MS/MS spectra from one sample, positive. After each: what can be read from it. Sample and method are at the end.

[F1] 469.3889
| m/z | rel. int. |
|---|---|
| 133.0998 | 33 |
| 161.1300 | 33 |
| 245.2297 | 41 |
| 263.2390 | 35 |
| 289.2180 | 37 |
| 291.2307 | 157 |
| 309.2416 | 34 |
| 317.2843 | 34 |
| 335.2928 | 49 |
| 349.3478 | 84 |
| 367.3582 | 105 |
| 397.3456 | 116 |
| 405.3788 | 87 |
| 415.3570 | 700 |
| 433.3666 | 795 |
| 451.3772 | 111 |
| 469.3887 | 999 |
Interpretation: Losses from the precursor: 3 H2O to 415.3570. Ion C28H53O5+, likely [M+H]+ of C28H52O5; structure open. Estimated probability 0.85. RT 1.5 min.

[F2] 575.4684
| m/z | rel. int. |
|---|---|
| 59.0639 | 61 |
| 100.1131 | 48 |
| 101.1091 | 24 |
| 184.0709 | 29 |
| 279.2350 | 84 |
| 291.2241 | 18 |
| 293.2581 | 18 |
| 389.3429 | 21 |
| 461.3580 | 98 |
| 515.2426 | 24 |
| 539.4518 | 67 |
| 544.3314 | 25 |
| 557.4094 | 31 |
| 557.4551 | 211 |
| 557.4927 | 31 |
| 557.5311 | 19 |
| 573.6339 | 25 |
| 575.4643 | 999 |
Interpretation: Best ion formula, uncertain: C36H63O5+. A better scan would help confirm this. RT 1.8 min.

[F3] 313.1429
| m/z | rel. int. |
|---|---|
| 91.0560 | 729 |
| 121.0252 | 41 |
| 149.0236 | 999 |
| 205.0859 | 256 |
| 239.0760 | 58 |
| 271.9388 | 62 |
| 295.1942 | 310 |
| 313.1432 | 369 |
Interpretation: Likely Benzyl butyl phthalate, CCCCOC(=O)c1ccccc1C(=O)OCc1ccccc1 or a close isomer (C19H20O4, [M+H]+). Likely class: Benzene and substituted derivatives. A better scan would help confirm this. Estimated probability 0.80. RT 2.2 min.
Ranked candidates for C19H20O4 [M+H]+: Benzyl butyl phthalate, CCCCOC(=O)c1ccccc1C(=O)OCc1ccccc1: 0.80 | something else: 0.20

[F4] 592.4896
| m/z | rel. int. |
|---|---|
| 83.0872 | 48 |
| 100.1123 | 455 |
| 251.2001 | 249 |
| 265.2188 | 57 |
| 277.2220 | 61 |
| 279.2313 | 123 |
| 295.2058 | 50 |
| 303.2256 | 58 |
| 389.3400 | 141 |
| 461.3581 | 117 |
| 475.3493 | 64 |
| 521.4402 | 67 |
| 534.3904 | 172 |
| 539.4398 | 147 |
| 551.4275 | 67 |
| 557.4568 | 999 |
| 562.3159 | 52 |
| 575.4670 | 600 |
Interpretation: Losses from the precursor: NH3 to 575.4670. Small ions: 100.1123 C6H14N+. Ranked ion formulas (unconfirmed): C36H66NO5+ (score 0.45, explains 55%). RT 2.3 min.

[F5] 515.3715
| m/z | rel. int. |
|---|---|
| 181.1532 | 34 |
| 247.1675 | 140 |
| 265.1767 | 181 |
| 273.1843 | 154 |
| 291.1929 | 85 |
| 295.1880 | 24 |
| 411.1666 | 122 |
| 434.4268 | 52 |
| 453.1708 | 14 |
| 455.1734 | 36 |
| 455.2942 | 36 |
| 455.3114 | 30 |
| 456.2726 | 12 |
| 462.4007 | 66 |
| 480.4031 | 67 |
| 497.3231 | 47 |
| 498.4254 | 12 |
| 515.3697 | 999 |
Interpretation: Fragment formulas: 265.1767 C14H26NaO3+, 247.1675 C14H24NaO2+. Ion C30H52NaO5+, likely [M+Na]+ of C30H52O5; structure open. Estimated probability 0.70. RT 2.2 min.

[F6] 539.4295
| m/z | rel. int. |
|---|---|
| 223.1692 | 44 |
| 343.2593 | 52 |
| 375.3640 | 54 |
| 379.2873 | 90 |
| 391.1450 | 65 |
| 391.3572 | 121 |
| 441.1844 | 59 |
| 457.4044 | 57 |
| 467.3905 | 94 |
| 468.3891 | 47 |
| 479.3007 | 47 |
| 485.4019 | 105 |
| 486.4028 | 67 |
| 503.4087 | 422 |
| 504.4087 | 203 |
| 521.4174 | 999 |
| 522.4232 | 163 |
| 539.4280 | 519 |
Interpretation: Losses from the precursor: 2 H2O to 503.4087. Best ion formula, uncertain: C32H59O6+. A better scan would help confirm this. RT 1.4 min.

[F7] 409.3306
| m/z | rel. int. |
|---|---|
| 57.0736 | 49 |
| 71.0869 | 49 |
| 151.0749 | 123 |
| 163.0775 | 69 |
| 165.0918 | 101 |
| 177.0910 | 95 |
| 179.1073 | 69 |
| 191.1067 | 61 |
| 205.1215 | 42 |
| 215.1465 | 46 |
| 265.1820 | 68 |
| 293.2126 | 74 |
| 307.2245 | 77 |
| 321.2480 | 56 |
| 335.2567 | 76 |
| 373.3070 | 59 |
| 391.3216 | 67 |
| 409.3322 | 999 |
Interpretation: Losses from the precursor: H2O to 391.3216. Best ion formula, uncertain: C25H45O4+. A better scan would help confirm this. RT 1.9 min.

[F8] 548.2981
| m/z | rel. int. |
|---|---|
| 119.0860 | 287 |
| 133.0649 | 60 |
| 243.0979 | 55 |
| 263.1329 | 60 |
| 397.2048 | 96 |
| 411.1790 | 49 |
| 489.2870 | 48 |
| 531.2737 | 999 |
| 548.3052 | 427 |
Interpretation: Losses from the precursor: NH3 to 531.2737. Ion C33H42NO6+, likely [M+NH4]+ of C33H38O6; structure open. Estimated probability 0.90. RT 2.1 min.

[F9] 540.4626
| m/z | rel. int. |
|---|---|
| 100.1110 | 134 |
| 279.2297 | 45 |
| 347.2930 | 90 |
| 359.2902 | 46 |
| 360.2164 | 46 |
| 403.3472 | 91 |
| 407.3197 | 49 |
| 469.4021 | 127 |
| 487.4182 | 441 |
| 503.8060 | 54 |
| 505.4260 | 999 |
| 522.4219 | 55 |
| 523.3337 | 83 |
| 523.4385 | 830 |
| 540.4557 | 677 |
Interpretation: Losses from the precursor: NH3 to 523.4385, H2O + NH3 to 505.4260. Ranked ion formulas (unconfirmed): C32H62NO5+ (score 0.89, explains 47%). RT 2.2 min.

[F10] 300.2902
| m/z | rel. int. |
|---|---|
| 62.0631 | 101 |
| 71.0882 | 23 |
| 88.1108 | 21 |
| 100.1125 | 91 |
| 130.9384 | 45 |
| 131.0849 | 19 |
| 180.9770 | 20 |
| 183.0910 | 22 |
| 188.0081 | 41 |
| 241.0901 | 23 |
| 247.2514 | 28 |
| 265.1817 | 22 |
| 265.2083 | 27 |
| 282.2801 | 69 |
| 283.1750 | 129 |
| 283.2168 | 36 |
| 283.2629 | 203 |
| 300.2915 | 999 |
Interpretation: Losses from the precursor: H2O to 282.2801. Tentatively Palmitoylethanolamide, CCCCCCCCCCCCCCCC(=O)NCCO or a related isomer (C18H37NO2, [M+H]+). RT 2.3 min.

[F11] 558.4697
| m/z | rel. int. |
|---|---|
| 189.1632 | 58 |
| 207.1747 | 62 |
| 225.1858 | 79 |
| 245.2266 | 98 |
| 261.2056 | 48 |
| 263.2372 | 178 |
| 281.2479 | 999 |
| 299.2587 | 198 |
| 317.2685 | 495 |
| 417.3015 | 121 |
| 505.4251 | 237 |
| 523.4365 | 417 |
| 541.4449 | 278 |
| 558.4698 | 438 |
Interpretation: Losses from the precursor: NH3 to 541.4449. Fragment formulas: 541.4449 C32H61O6+, 523.4365 C32H59O5+, 505.4251 C32H57O4+, 317.2685 C18H37O4+, 299.2587 C18H35O3+, 281.2479 C18H33O2+. Best ion formula, uncertain: C32H64NO6+. Estimated probability 0.89. RT 1.8 min.

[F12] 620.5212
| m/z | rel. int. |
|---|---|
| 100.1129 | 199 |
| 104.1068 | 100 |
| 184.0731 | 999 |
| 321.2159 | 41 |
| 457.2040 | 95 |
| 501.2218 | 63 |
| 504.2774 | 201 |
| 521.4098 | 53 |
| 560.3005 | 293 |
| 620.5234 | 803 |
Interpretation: Small ions: 104.1068 C5H14NO+, 100.1129 C6H14N+. RT 1.8 min.

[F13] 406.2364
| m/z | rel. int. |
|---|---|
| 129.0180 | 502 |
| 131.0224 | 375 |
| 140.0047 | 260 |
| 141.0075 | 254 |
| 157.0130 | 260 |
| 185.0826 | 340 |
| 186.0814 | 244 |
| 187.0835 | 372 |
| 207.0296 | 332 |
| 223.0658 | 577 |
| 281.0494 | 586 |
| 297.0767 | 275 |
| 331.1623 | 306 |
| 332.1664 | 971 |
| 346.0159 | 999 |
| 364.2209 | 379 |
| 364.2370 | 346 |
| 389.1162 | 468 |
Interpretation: Unassigned. RT 1.4 min.

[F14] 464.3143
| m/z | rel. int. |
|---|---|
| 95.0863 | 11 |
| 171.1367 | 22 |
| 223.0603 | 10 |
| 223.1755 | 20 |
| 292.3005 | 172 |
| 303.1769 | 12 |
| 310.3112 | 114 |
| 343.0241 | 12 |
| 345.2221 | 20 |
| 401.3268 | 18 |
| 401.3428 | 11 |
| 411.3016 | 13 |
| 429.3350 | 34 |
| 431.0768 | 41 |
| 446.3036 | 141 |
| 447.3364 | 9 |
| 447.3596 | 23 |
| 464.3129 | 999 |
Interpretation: Losses from the precursor: H2O to 446.3036. Probably LPE O-18:2, C23H46NO6P, as [M+H]+. Estimated probability 0.82. RT 2.2 min.

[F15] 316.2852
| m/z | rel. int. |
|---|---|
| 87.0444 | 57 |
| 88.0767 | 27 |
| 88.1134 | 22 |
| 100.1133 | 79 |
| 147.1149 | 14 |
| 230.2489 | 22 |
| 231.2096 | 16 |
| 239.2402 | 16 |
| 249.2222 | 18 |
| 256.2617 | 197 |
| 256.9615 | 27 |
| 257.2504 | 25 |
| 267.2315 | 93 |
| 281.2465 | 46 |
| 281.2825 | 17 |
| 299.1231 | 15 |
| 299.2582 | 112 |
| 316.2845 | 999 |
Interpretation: Best ion formula, uncertain: C18H38NO3+. Estimated probability 0.54. RT 2.0 min.
Ranked candidates for C18H37NO3 [M+H]+: 2-[dodecyl(2-hydroxyethyl)amino]ethyl acetate, CCCCCCCCCCCCN(CCO)CCOC(C)=O: 0.17 | something else: 0.83

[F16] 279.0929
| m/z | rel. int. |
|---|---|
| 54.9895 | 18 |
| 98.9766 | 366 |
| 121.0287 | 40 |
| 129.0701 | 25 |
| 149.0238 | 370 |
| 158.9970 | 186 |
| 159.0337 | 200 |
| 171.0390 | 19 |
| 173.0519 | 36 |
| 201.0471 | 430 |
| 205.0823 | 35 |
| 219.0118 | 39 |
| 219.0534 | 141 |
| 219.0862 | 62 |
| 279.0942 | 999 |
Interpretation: Losses from the precursor: C6H6 to 201.0471. [M+H]+ of C18H15OP: Triphenylphosphine oxide, O=P(c1ccccc1)(c1ccccc1)c1ccccc1, or an isomer much like it. RT 2.2 min.

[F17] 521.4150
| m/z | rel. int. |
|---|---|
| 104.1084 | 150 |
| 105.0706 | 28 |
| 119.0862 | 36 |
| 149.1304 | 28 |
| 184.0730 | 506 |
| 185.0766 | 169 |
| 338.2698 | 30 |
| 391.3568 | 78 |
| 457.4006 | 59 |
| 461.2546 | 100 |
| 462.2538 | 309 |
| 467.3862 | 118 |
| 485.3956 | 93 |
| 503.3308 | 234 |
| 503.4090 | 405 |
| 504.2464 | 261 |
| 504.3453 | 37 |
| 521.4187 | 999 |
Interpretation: Losses from the precursor: 2 H2O to 485.3956, 3 H2O to 467.3862, CH2O2 + H2O to 457.4006. Small ions: 119.0862 C9H11+, 105.0706 C8H9+. RT 1.6 min.

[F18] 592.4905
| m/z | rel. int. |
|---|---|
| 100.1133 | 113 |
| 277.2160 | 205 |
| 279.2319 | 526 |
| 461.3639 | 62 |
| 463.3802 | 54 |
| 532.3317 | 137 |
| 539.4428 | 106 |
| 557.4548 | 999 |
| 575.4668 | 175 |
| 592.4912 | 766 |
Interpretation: Losses from the precursor: NH3 to 575.4668, H2O + NH3 to 557.4548. Best ion formula, uncertain: C36H66NO5+. A better scan would help confirm this. Estimated probability 0.65. RT 1.7 min.

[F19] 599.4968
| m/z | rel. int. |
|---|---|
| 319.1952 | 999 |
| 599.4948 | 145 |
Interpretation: Best ion formula, uncertain: C34H67N2O6+. Another ion of the same compound would help confirm this. RT 1.8 min.

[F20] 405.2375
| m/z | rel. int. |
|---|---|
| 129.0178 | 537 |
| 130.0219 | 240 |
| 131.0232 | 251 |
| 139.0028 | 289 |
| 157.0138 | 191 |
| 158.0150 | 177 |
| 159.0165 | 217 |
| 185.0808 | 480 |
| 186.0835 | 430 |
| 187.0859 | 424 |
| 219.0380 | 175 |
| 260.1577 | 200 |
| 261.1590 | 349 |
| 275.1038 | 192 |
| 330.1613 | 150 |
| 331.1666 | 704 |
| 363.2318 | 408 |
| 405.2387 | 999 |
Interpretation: Small ions: 157.0138 C6H5O5+. RT 1.5 min.

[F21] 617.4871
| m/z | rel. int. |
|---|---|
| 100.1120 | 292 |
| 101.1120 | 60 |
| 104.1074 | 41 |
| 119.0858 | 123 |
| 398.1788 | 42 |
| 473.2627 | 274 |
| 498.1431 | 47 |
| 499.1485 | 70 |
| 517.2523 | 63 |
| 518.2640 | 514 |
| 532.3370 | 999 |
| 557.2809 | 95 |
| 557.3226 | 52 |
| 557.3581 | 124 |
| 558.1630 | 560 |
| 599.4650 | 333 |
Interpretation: Small ions: 119.0858 C9H11+, 100.1120 C6H14N+. RT 1.9 min.

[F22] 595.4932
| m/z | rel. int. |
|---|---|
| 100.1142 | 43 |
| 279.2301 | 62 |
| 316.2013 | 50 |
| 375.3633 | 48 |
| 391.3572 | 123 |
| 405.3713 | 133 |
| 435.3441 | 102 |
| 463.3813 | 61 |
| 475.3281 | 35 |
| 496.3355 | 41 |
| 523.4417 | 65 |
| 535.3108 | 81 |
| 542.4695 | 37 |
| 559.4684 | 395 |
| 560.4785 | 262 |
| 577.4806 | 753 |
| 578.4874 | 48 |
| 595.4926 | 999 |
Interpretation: Best ion formula, uncertain: C36H67O6+. A better scan would help confirm this. Estimated probability 0.78. RT 2.2 min.

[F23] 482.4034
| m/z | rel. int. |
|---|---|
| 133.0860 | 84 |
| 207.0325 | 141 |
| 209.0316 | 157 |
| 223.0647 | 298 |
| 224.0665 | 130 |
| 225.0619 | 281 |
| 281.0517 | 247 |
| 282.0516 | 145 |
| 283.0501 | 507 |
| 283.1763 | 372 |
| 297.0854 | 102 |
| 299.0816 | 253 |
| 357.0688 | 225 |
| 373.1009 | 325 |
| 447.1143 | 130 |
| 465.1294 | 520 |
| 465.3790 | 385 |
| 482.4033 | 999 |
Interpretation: Losses from the precursor: NH3 to 465.3790. Ion C25H56NO7+, likely [M+NH4]+ of C25H52O7; structure open. RT 2.1 min.

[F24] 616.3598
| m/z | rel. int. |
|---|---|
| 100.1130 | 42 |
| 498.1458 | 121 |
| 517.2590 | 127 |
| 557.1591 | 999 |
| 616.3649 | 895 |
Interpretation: Best ion formula, uncertain: C29H56NNaO9P+. Another ion of the same compound would help confirm this. RT 1.9 min.

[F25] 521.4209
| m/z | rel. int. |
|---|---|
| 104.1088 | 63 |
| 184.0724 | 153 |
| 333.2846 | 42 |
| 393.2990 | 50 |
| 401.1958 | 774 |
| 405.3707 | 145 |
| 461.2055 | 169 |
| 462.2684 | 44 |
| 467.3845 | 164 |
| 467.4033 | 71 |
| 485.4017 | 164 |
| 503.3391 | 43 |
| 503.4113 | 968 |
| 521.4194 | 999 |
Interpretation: Losses from the precursor: H2O to 503.4113, 2 H2O to 485.4017. Fragments: 503.4113 C32H55O4+, 485.4017 C32H53O3+, 393.2990 C24H41O4+. Best ion formula, uncertain: C32H57O5+. Estimated probability 0.60. RT 1.9 min.
Ranked candidates for C32H56O5 [M+H]+: CCCCCCCCOC(=O)CCC(C)C1CCC2C3C(O)CC4CC(O)CCC4(C)C3CC(O)C12C: 0.38 | CC(C)CCCCCOC(=O)CCC(C)C1CCC2C3C(O)CC4CC(O)CCC4(C)C3CC(O)C12C: 0.04 | something else: 0.58

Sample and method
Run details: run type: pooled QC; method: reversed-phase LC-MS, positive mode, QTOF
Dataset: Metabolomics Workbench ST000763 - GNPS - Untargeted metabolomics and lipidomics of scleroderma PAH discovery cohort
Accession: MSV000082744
